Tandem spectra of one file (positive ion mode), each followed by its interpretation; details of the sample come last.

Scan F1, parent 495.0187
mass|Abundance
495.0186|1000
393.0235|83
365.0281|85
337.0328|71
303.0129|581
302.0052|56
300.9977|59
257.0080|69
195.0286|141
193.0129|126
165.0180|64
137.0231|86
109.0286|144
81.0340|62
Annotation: By mass alone: 165.0180 C8H5O4+, 109.0286 C6H5O2+, 81.0340 C5H5O+. Energy setting: 27.5.

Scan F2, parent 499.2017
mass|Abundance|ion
335.1334|46|C14H23O9+ (loss of C6H12O5)
191.0912|118|C8H15O5+
173.0809|29|
145.0858|1000|C7H13O3+
131.0702|128|C6H11O3+
127.0754|157|C7H11O2+
127.0391|42|C6H7O3+
113.0599|55|C6H9O2+
109.0289|25|
85.0654|45|C5H9O+
85.0288|35|
81.0341|26|
71.0498|351|C4H7O+
69.0341|26|
Annotation: Likely formula C20H34O14 ([M+H]+, ion C20H35O14+). Energy setting: 27.5.

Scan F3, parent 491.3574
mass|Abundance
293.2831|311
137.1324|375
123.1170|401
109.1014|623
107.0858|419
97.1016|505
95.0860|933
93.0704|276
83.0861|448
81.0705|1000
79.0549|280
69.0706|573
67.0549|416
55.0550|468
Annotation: Candidate ion formulas, none certain: C26H51O8+ (score 0.57, explains 75%). If right, neutral C26H50O8, [M+H]+. Assuming C26H51O8+: peaks explained: 137.1324 C10H17+, 123.1170 C9H15+, 109.1014 C8H13+, 107.0858 C8H11+, 97.1016 C7H13+, 95.0860 C7H11+, 93.0704 C7H9+, 83.0861 C6H11+, 81.0705 C6H9+, 79.0549 C6H7+, 69.0706 C5H9+, 67.0549 C5H7+, 55.0550 C4H7+. Energy setting: 27.5.

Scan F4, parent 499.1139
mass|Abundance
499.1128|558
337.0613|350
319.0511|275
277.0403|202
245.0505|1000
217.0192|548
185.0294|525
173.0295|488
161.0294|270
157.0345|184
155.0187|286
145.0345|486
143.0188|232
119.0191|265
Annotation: Losses from the precursor: C6H10O5 to 337.0613, C6H12O6 to 319.0511. Candidate ion formulas, none certain: C22H24N2NaO8S+ (score 0.24, explains 95%). Energy setting: 27.5.

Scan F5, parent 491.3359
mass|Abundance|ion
459.2734|35|
165.0909|1000|C10H13O2+
137.0959|117|C9H13O+
123.1169|65|C9H15+
119.0856|38|
109.1014|69|C8H13+
107.0494|21|
95.0859|33|
93.0702|30|
91.0547|22|
81.0704|57|C6H9+
79.0548|27|
67.0549|52|C5H7+
55.0550|21|
Annotation: Likely formula C29H46O6 ([M+H]+, ion C29H47O6+). Class: Prenol lipids. Energy setting: 27.5.
Possible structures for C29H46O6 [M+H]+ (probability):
  Cc1c(C)c2c(c(C)c1O)CCC(C)(CCCC(C)CCCC(C)CCCC(C(=O)O)C(=O)O)O2 (in silico), p=0.09
  Cc1c(C)c2c(c(C)c1O)CCC(C)(CCCC(C)CCCC(CCCC(C)C(=O)O)C(=O)O)O2 (in silico), p=0.04
  Cc1c(C)c2c(c(C)c1O)CCC(C)(CCCC(CCCC(C)CCCC(C)C(=O)O)C(=O)O)O2 (in silico), p=0.03
  something else, p=0.84

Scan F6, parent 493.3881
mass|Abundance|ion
457.3735|285|
179.1428|1000|C12H19O+
161.1323|578|C12H17+
121.1012|383|C9H13+
119.0856|455|C9H11+
109.1014|312|C8H13+
107.0858|869|C8H11+
105.0701|358|C8H9+
95.0859|406|C7H11+
93.0703|398|C7H9+
91.0547|315|C7H7+
81.0705|595|C6H9+
79.0548|332|C6H7+
67.0550|459|C5H7+
Annotation: Ion formula probably C30H53O5+. Energy setting: 27.5.

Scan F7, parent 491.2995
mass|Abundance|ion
491.3027|418|precursor
459.2737|1000|C27H39O6+ (loss of CH4O)
219.1376|479|C14H19O2+
125.0962|548|C8H13O+
121.0649|359|C8H9O+
107.0859|436|C8H11+
107.0494|510|C7H7O+
97.1016|608|C7H13+
93.0704|579|C7H9+
91.0547|428|C7H7+
81.0705|673|C6H9+
79.0549|668|C6H7+
67.0550|571|C5H7+
55.0550|563|C4H7+
Annotation: Ion formula probably C28H43O7+. Energy setting: 27.5.

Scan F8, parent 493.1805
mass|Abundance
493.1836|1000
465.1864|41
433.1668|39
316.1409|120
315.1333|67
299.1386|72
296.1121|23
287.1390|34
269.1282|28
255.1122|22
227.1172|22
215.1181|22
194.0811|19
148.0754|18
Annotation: Reads as calcium adduct ion (CaC17H33N4O10+). Energy setting: 27.5.

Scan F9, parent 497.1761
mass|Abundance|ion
335.1232|1000|C16H19N2O6+ (loss of C6H10O5)
317.1127|225|C16H17N2O5+ (loss of C6H12O6)
289.1174|58|
287.1024|60|C15H15N2O4+
246.1123|136|C14H16NO3+
228.1016|103|C14H14NO2+
218.1174|159|C13H16NO2+
190.1222|51|C12H16NO+
166.0498|150|C8H8NO3+
150.0549|507|C8H8NO2+
97.0651|83|C6H9O+
85.0289|77|C4H5O2+
81.0705|67|C6H9+
69.0706|446|C5H9+
Annotation: Likely formula C22H28N2O11 ([M+H]+, ion C22H29N2O11+). Energy setting: 27.5.

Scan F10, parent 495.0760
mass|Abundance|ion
319.0444|1000|C15H11O8+ (loss of C6H8O6)
273.0387|44|C14H9O6+
245.0439|47|C13H9O5+
217.0492|33|
165.0182|32|
153.0181|93|C7H5O4+
131.0339|32|
113.0236|39|
111.0078|22|
85.0289|107|C4H5O2+
73.0291|33|
71.0135|21|
Annotation: Tentatively Myricetin 3-glucuronide, O=C(O)C1OC(Oc2c(-c3cc(O)c(O)c(O)c3)oc3cc(O)cc(O)c3c2=O)C(O)C(O)C1O or a related isomer (C21H18O14, [M+H]+). Energy setting: 27.5.
Possible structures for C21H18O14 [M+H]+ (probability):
  Myricetin 3-glucuronide, O=C(O)C1OC(Oc2c(-c3cc(O)c(O)c(O)c3)oc3cc(O)cc(O)c3c2=O)C(O)C(O)C1O, p=0.65
  something else, p=0.35

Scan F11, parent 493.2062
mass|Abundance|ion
297.1117|201|C18H17O4+ (loss of C7H16O6)
193.0859|232|C11H13O3+
175.0754|200|C11H11O2+
163.0753|801|C10H11O2+
162.0673|213|C10H10O2+•
161.0598|288|C10H9O2+
147.0440|348|C9H7O2+
137.0596|684|C8H9O2+
131.0491|1000|C9H7O+
111.0444|214|C6H7O2+
103.0546|301|C8H7+
85.0290|396|C4H5O2+
71.0498|253|C4H7O+
69.0343|209|C4H5O+
Annotation: Likely formula C25H32O10 ([M+H]+, ion C25H33O10+). Energy setting: 27.5.

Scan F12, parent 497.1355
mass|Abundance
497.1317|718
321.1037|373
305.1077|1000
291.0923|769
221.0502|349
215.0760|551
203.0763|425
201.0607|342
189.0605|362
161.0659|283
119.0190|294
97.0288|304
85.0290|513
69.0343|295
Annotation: Losses from the precursor: C6H8O6 to 321.1037. By mass alone: 97.0288 C5H5O2+, 85.0290 C4H5O2+. Energy setting: 27.5.

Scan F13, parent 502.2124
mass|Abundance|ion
321.1172|120|C13H21O9+ (loss of C6H15NO5)
303.1070|38|
177.0757|224|C7H13O5+
159.0651|60|C7H11O4+
153.0180|78|C7H5O4+
131.0703|1000|C6H11O3+
127.0391|46|C6H7O3+
117.0548|127|C5H9O3+
109.0287|28|
99.0444|88|C5H7O2+
97.0288|33|
85.0290|41|C4H5O2+
81.0340|35|
57.0343|379|C3H5O+
Annotation: Ion formula probably C19H36NO14+. Energy setting: 27.5.
Possible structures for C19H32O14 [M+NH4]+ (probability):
  CC(=O)OCC(OC(OC1C(COC(C)=O)OC(OC(C)=O)C(O)C1O)C(O)CO)C(C)O, p=0.16
  something else, p=0.84

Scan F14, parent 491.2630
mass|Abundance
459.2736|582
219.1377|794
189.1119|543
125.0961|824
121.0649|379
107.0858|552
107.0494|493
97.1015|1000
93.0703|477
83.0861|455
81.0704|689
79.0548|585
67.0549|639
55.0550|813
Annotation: By mass alone: 125.0961 C8H13O+, 121.0649 C8H9O+, 107.0858 C8H11+, 107.0494 C7H7O+, 97.1015 C7H13+, 93.0703 C7H9+, 83.0861 C6H11+, 81.0704 C6H9+, 79.0548 C6H7+. Energy setting: 27.5.

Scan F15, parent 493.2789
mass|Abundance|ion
493.2787|1000|precursor
475.2687|245|C27H39O7+ (loss of H2O)
211.1324|323|C12H19O3+
193.1221|296|C12H17O2+
105.0701|220|C8H9+
95.0496|239|C6H7O+
93.0703|287|C7H9+
91.0546|308|C7H7+
83.0861|204|C6H11+
81.0704|325|C6H9+
81.0341|474|C5H5O+
79.0548|363|C6H7+
67.0549|339|C5H7+
55.0550|240|C4H7+
Annotation: Ion formula probably C27H41O8+. Energy setting: 27.5.

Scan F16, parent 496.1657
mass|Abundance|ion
315.0706|288|C13H15O9+ (loss of C6H15NO5)
297.0601|77|
171.0288|161|C7H7O5+
153.0181|1000|C7H5O4+
143.0338|35|
127.0391|82|C6H7O3+
125.0232|33|
109.0287|47|C6H5O2+
97.0288|54|C5H5O2+
85.0290|47|C4H5O2+
81.0341|50|C5H5O+
79.0185|20|
69.0342|33|
Annotation: Likely formula C19H26O14 ([M+NH4]+, ion C19H30NO14+). Energy setting: 27.5.

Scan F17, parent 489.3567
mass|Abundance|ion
205.1584|1000|C14H21O+
203.1792|558|C15H23+
187.1480|465|C14H19+
147.1168|357|C11H15+
145.1009|499|C11H13+
133.1012|424|C10H13+
119.0855|587|C9H11+
109.1014|391|C8H13+
107.0857|620|C8H11+
105.0701|521|C8H9+
95.0859|667|C7H11+
93.0703|526|C7H9+
81.0704|493|C6H9+
79.0548|351|C6H7+
Annotation: Likely formula C30H48O5 ([M+H]+, ion C30H49O5+). Class: Prenol lipids. Energy setting: 27.5.
Possible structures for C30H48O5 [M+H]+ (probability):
  euscaphic acid, CC1CCC2(C(=O)O)CCC3(C)C(=CCC4C5(C)CC(O)C(O)C(C)(C)C5CCC43C)C2C1(C)O, p=0.11
  Asiatic Acid, CC1CCC2(C(=O)O)CCC3(C)C(=CCC4C5(C)CC(O)C(O)C(C)(CO)C5CCC43C)C2C1C, p=0.09
  CC1CC(C(=O)O)C2CCC3(C)C(=CCC4C5(C)CC(O)C(O)C(C)(CO)C5CCC43C)C2C1C, p=0.05
  CC1CCC2(C(=O)O)CCC3(C)C(=CCC4C5(C)CCC(O)(O)C(C)(CO)C5CCC43C)C2C1C, p=0.03
  arjunic acid, CC1(C)CCC2(C(=O)O)CCC3(C)C(=CCC4C5(C)CC(O)C(O)C(C)(C)C5CCC43C)C2C1O, p=0.03
  something else, p=0.69

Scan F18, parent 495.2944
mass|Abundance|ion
495.2946|1000|precursor
211.1326|738|C12H19O3+
193.1221|554|C12H17O2+
119.0857|216|C9H11+
105.0702|263|C8H9+
95.0496|301|C6H7O+
93.0703|184|C7H9+
91.0547|379|C7H7+
85.0289|358|C4H5O2+
83.0861|222|C6H11+
81.0704|314|C6H9+
81.0341|636|C5H5O+
79.0548|264|C6H7+
67.0549|279|C5H7+
Annotation: Ion formula probably C27H43O8+. Energy setting: 27.5.

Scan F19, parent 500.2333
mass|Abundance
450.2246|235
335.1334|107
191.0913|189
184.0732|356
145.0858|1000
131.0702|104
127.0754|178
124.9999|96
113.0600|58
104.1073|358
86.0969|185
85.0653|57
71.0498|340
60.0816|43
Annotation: By mass alone: 145.0858 C7H13O3+, 131.0702 C6H11O3+, 127.0754 C7H11O2+, 113.0600 C6H9O2+, 104.1073 C5H14NO+, 86.0969 C5H12N+, 85.0653 C5H9O+. Energy setting: 27.5.

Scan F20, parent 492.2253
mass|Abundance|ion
330.1740|113|C16H28NO4S+ (loss of C6H10O5)
209.1533|1000|C13H21O2+
191.1428|629|C13H19O+
173.1323|183|C13H17+
149.0959|95|C10H13O+
135.0803|98|C9H11O+
125.0961|154|C8H13O+
123.1170|67|C9H15+
122.0271|231|C3H8NO2S+
121.1013|116|C9H13+
107.0857|109|C8H11+
95.0859|74|C7H11+
85.0288|112|C4H5O2+
69.0342|367|C4H5O+
Annotation: Likely formula C22H37NO9S ([M+H]+, ion C22H38NO9S+). Energy setting: 27.5.

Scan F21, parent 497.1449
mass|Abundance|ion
147.0438|1000|C9H7O2+
119.0492|277|C8H7O+
91.0547|127|C7H7+
Annotation: Ion formula probably C26H25O10+. Energy setting: 27.5.

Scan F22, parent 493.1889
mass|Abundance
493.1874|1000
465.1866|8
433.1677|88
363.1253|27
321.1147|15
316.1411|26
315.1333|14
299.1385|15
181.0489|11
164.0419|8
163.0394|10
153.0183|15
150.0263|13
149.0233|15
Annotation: Losses from the precursor: C2H4O2 to 433.1677. Energy setting: 27.5.

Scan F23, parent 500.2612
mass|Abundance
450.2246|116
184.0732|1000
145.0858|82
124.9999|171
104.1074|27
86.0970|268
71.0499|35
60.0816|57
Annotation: Candidate ion formulas, none certain: C21H43NO10P+ (score 0.55, explains 84%); C26H39NNaO7+ (score 0.39, explains 84%). Assuming C21H43NO10P+: fragments: 450.2246 C20H37NO8P+, 184.0732 C5H15NO4P+, 145.0858 C7H13O3+, 124.9999 C2H6O4P+. Energy setting: 27.5.

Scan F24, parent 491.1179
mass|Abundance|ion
287.0546|1000|C15H11O6+
205.0704|79|C8H13O6+
187.0601|60|C8H11O5+
169.0497|50|C8H9O4+
145.0495|112|C6H9O4+
137.0596|45|C8H9O2+
127.0390|284|C6H7O3+
109.0287|472|C6H5O2+
99.0444|76|C5H7O2+
97.0288|245|C5H5O2+
85.0290|219|C4H5O2+
81.0341|96|C5H5O+
71.0499|33|
69.0342|227|C4H5O+
Annotation: Likely kaempferol-O-acetylhexoside, CC(=O)OCC1OC(Oc2c(-c3ccc(O)cc3)oc3cc(O)cc(O)c3c2=O)C(O)C(O)C1O or a close isomer (C23H22O12, [M+H]+). Class: Flavonoids. Energy setting: 27.5.
Possible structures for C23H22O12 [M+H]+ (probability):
  kaempferol-O-acetylhexoside, CC(=O)OCC1OC(Oc2c(-c3ccc(O)cc3)oc3cc(O)cc(O)c3c2=O)C(O)C(O)C1O, p=0.20
  something else, p=0.80

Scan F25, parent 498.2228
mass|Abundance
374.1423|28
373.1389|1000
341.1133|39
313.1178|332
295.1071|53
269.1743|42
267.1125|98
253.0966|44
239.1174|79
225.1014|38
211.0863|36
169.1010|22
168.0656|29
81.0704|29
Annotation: Candidate ion formulas, none certain: C26H32N3O7+ (score 0.43, explains 87%). Energy setting: 27.5.

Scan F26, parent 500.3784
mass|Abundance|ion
483.3537|269|C24H51O9+ (loss of NH3)
465.2834|75|
371.2269|92|C16H35O9+ (loss of C8H19N)
245.2110|112|C14H29O3+
201.1844|192|C12H25O2+
177.1120|208|C8H17O4+
157.1587|68|C10H21O+
133.0858|504|C6H13O3+
89.0602|1000|C4H9O2+
87.0445|57|C4H7O2+
73.0655|63|C4H9O+
71.0862|447|C5H11+
69.0706|59|C5H9+
57.0706|341|C4H9+
Annotation: Tentatively CCCCCCCCOCCOCCOCCOCCOCCOCCOCCOCCO (C24H50O9, [M+NH4]+). Class: Organooxygen compounds. Energy setting: 27.5.
Possible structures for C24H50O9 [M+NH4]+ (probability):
  CCCCCCCCOCCOCCOCCOCCOCCOCCOCCOCCO, p=0.64
  something else, p=0.36

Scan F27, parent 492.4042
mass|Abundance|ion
251.2006|248|C16H27O2+
233.1900|227|C16H25O+
225.1847|550|C14H25O2+
215.1794|264|C16H23+
207.1742|1000|C14H23O+
189.1637|502|C14H21+
135.1168|297|C10H15+
133.1011|225|C10H13+
121.1013|452|C9H13+
119.0857|334|C9H11+
109.1016|252|C8H13+
107.0859|226|C8H11+
95.0860|227|C7H11+
93.0705|200|C7H9+
Annotation: Tentatively CCC=CCC=CCC=CCCCCCC(=O)OC(C=CCCCC)CCCCCCC(=O)O or a related isomer (C30H50O4, [M+NH4]+). Energy setting: 27.5.
Possible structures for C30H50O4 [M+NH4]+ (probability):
  CCC=CCC=CCC=CCCCCCC(=O)OC(C=CCCCC)CCCCCCC(=O)O, p=0.57
  CCC=CCC=CCC=CCC=CCCCCC(=O)OC(CCCCC)CCCCCC(=O)O, p=0.03
  9-[(Z)-tetradec-9-enoyl]oxyhexadeca-7,10,13-trienoic acid, CCC=CCC=CC(C=CCCCCCC(=O)O)OC(=O)CCCCCCCC=CCCCC, p=0.03
  something else, p=0.37

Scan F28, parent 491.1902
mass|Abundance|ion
491.1888|167|precursor
329.1371|1000|
311.1271|225|C19H19O4+ (loss of C6H12O6)
283.1320|284|
283.0959|441|C17H15O4+
167.0703|264|C9H11O3+
165.0909|650|C10H13O2+
165.0545|291|C9H9O3+
109.1014|121|C8H13+
93.0703|126|C7H9+
85.0289|171|C4H5O2+
81.0704|149|C6H9+
81.0340|128|C5H5O+
69.0342|142|C4H5O+
Annotation: Ion formula probably C25H31O10+. Energy setting: 27.5.

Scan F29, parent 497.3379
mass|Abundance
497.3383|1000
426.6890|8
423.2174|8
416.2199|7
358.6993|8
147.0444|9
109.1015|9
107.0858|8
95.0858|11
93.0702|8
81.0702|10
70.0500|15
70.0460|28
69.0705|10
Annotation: By mass alone: 109.1015 C8H13+, 107.0858 C8H11+, 95.0858 C7H11+, 93.0702 C7H9+, 81.0702 C6H9+, 69.0705 C5H9+. Energy setting: 27.5.

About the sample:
Species named by the depositors: Quercus aliena var. acutiserrata
MS platform: Q Exactive
Dataset: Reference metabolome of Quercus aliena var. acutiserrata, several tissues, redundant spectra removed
